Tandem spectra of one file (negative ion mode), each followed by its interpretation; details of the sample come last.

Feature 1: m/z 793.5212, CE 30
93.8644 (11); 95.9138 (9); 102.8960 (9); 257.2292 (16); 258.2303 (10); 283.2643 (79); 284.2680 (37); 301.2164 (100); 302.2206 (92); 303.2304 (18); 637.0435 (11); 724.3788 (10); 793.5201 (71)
Ion formula probably C44H75NO9P-. The selected precursor is its M+1 isotope peak. Retention time: 9.7 min.

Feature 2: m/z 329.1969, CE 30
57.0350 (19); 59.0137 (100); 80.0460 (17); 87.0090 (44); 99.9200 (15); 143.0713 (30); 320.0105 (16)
Ion formula probably C17H29O6-. (p = 0.62) The spectrum may be mixed. Retention time: 9.1 min.
Peak formulas, by exact mass: 57.0350 C3H5O-; 59.0137 C2H3O2-; 87.0090 C3H3O3-; 143.0713 C7H11O3-

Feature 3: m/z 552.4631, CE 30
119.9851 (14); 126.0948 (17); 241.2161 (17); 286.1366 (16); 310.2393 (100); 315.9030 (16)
Ion formula probably C33H62NO5-. (p = 0.71). Retention time: 8.9 min.
Possible structures for C33H63NO5 [M-H]- (probability): Topostin B-553, CCCCCCCCCCCCCC(CC(=O)NCC(=O)O)OC(=O)CCCCCCCCCCCC(C)C: 0.22; NAGly 15:0/16:0, CCCCCCCCCCCCCCC(=O)OC(CCCCCCCC)CCCCCCC(=O)NCC(=O)O: 0.12; not listed: 0.66
Peak formulas, by exact mass: 310.2393 C18H32NO3-

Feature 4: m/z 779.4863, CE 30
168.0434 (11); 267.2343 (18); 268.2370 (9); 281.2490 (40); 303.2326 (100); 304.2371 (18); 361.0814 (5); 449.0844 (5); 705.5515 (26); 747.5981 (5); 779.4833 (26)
Ion formula probably C43H72O10P-. Retention time: 9.1 min.
Peak formulas, by exact mass: 168.0434 C8H8O4-•; 281.2490 C18H33O2-; 303.2326 C20H31O2-; 779.4833 C43H72O10P- precursor

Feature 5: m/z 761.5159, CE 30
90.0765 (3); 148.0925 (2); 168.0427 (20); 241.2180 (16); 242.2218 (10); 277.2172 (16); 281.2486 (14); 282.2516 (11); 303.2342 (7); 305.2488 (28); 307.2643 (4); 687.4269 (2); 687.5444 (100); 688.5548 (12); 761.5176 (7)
The ion is C40H75NO10P-. The selected precursor is its M+1 isotope peak. The spectrum may be mixed. Retention time: 9.7 min.

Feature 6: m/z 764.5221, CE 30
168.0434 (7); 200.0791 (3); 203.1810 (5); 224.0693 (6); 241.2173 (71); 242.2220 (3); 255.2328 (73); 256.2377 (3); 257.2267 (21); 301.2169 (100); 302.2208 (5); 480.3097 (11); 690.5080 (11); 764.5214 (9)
Tentatively CCC=CCC=CCC=CCC=CCC=CCCCC(=O)OCC(COP(=O)(O)OCCN(C)C)OC(=O)CCCCCCCCCCCCCCC or a related isomer (C43H76NO8P, [M-H]-). (p = 0.52). Retention time: 9.8 min.
Possible structures for C43H76NO8P [M-H]- (probability): CCC=CCC=CCC=CCC=CCC=CCCCC(=O)OC(COC(=O)CCCCCCCCCCCCCCC)COP(=O)(O)OCCN(C)C: 0.18; CCC=CCC=CCC=CCC=CCC=CCCCC(=O)OCC(COP(=O)(O)OCCN(C)C)OC(=O)CCCCCCCCCCCCCCC: 0.18; CCC=CCC=CCC=CCC=CCCCCC(=O)OCC(COP(=O)(O)OCCN(C)C)OC(=O)CCCCCCCC=CCCCCCCCC: 0.03; not listed: 0.61
Peak formulas, by exact mass: 168.0434 C4H11NO4P-; 203.1810 C15H23-; 224.0693 C7H15NO5P-; 241.2173 C15H29O2-; 255.2328 C16H31O2-; 257.2267 C19H29-; 301.2169 C20H29O2-; 480.3097 C23H47NO7P-; 764.5214 C43H75NO8P- precursor

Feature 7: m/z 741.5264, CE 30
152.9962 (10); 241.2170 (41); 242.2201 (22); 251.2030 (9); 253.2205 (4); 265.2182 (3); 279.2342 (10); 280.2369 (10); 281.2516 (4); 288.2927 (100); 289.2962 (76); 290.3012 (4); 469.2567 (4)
Ion formula probably C41H75NO8P-. The selected precursor is its M+1 isotope peak. The spectrum may be mixed. Retention time: 9.6 min.

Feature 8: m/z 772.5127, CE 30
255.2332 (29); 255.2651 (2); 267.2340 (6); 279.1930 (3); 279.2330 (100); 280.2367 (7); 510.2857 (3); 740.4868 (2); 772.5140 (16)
Likely formula C41H76NO10P ([M-H]-, ion C41H75NO10P-). (p = 0.82). Retention time: 9.6 min.
Possible structures for C41H76NO10P [M-H]- (probability): CCCCCC=CCC=CCCCCCCCC(=O)OC(COC(=O)CCCCCCCCCCCCCCC)COP(=O)(O)OCCNCC(=O)O: 0.15; not listed: 0.85
Peak formulas, by exact mass: 255.2332 C16H31O2-; 279.2330 C18H31O2-; 772.5140 C41H75NO10P- precursor

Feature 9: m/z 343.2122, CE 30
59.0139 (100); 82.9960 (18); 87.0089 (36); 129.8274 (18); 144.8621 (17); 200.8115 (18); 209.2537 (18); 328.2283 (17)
Ion formula probably C18H31O6-. (p = 0.72) The spectrum may be mixed. Retention time: 9.8 min.
Peak formulas, by exact mass: 59.0139 C2H3O2-; 87.0089 C3H3O3-

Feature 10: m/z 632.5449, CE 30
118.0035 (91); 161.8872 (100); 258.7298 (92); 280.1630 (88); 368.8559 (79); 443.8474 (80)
Likely inorganic or metal-containing ion. (p = 0.65). Retention time: 9.3 min.

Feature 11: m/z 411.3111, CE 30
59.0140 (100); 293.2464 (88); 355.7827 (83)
Ion formula probably C24H43O5-. The spectrum may be mixed. Retention time: 9.5 min.

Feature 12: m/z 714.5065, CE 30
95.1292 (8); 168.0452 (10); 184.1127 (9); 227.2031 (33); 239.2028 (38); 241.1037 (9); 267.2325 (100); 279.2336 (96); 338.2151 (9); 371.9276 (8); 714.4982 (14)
Ion formula probably C39H73NO8P-. Retention time: 9.4 min.
Peak formulas, by exact mass: 168.0452 C11H6NO-; 184.1127 C13H14N-; 267.2325 C17H31O2-; 279.2336 C18H31O2-

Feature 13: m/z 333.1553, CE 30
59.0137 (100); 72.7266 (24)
The ion is C15H25O8-. A better scan would help confirm this. (p = 0.96). Retention time: 9.7 min.
Peak formulas, by exact mass: 59.0137 C2H3O2-

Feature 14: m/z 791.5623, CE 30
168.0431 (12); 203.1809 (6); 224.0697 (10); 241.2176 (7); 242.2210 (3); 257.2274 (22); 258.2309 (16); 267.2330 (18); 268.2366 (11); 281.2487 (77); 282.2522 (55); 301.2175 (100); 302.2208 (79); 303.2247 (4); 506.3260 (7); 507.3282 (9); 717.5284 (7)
The ion is C42H81NO10P-. The selected precursor is its M+1 isotope peak. (p = 0.96) The spectrum may be mixed. Retention time: 9.9 min.

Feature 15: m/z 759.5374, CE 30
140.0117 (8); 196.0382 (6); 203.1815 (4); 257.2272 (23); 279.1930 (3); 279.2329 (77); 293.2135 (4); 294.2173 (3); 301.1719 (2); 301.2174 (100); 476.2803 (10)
A weak lead: PE O-36:3;O2, C41H78NO9P, [M-H]-. The selected precursor is its M+1 isotope peak. (p = 0.53). Retention time: 8.6 min.

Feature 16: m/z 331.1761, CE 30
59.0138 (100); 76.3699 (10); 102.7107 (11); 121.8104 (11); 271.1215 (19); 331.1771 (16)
The ion is C16H27O7-. A better scan would help confirm this. (p = 0.96) The spectrum may be mixed. Retention time: 8.8 min.
Peak formulas, by exact mass: 59.0138 C2H3O2-; 331.1771 C16H27O7- precursor

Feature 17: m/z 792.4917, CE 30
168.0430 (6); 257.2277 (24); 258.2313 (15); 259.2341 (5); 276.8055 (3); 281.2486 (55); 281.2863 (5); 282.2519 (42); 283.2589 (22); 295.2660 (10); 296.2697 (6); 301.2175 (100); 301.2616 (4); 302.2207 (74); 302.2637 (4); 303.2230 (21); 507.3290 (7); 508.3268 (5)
Ion formula probably C44H72O10P-. Retention time: 9.6 min.

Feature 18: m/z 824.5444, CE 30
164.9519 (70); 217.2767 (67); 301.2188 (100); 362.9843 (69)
Ion formula probably C43H80NNaO10P-. Another ion of the same compound would help confirm this. Retention time: 9.5 min.

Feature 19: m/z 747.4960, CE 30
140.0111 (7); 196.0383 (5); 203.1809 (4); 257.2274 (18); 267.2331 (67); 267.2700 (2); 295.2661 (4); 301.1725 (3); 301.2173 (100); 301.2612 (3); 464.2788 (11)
Likely formula C43H73O8P ([M-H]-, ion C43H72O8P-). Likely class: Glycerophospholipids. (p = 0.95). Retention time: 9.5 min.
Possible structures for C43H73O8P [M-H]- (probability): CCC=CCC=CCC=CCC=CCC=CCCCC(=O)OC(COC(=O)CCCCCCCC=CCCCCCCCCC)COP(=O)(O)OC: 0.07; CCC=CCC=CCC=CCC=CCC=CCCCC(=O)OC(COC(=O)CCCCCCCC=CCCCCCCCC)COP(=O)(O)OCC: 0.06; CCC=CCC=CCC=CCC=CCC=CCCCC(=O)OC(COC(=O)CCCCCCCC=CCCCCCCC)COP(=O)(O)OCCC (in silico): 0.03; not listed: 0.84
Peak formulas, by exact mass: 203.1809 C15H23-; 257.2274 C19H29-; 267.2331 C17H31O2-; 301.2173 C20H29O2-

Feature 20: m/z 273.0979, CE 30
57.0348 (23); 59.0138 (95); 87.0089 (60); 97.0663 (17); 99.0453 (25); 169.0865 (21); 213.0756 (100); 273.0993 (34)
The ion is C12H17O7-. (p = 0.99) The spectrum may be mixed. Retention time: 10.0 min.
Peak formulas, by exact mass: 57.0348 C3H5O-; 59.0138 C2H3O2-; 87.0089 C3H3O3-; 97.0663 C6H9O-; 99.0453 C5H7O2-; 169.0865 C9H13O3-; 273.0993 C12H17O7- precursor

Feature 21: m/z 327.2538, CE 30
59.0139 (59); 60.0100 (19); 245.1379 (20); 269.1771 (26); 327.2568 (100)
The ion is C19H35O4-. The spectrum may be mixed. Retention time: 9.3 min.

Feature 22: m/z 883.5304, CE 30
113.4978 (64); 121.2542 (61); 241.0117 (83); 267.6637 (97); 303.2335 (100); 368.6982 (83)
The ion is C47H80O13P-. A better scan would help confirm this. Much of the strong signal is not assigned to this ion. Retention time: 8.6 min.

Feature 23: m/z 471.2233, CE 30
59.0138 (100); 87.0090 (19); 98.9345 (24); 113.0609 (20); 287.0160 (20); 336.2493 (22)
Ion formula probably C23H35O10-. Another ion of the same compound would help confirm this. (p = 0.64) The spectrum may be mixed. Retention time: 8.6 min.
Peak formulas, by exact mass: 59.0138 C2H3O2-; 87.0090 C3H3O3-; 113.0609 C6H9O2-

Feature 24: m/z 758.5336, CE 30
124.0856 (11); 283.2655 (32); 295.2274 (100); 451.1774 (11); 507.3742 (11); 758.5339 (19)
Likely the lipid PE 36:2;O (C41H78NO9P, [M-H]-). (p = 0.72). Retention time: 9.6 min.
Peak formulas, by exact mass: 295.2274 C18H31O3-; 758.5339 C41H77NO9P- precursor

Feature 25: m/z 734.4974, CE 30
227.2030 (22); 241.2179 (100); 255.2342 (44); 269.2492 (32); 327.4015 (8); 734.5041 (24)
Ion formula probably C38H73NO10P-. (p = 0.59). Retention time: 9.6 min.
Peak formulas, by exact mass: 241.2179 C15H29O2-; 269.2492 C17H33O2-; 734.5041 C38H73NO10P- precursor

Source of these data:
Organism or sample type: Caenorhabditis elegans
MS platform: Thermo Orbitrap ID-X Tribrid
Sample metadata: material: whole worms (day 1 adults); medium: NGM plates with OP50, 51 mM NaCl; method: negative mode lipidomics, C18; time: day 1 adult; genotype: wild type; sample source: C.Elegans tissue
Dataset: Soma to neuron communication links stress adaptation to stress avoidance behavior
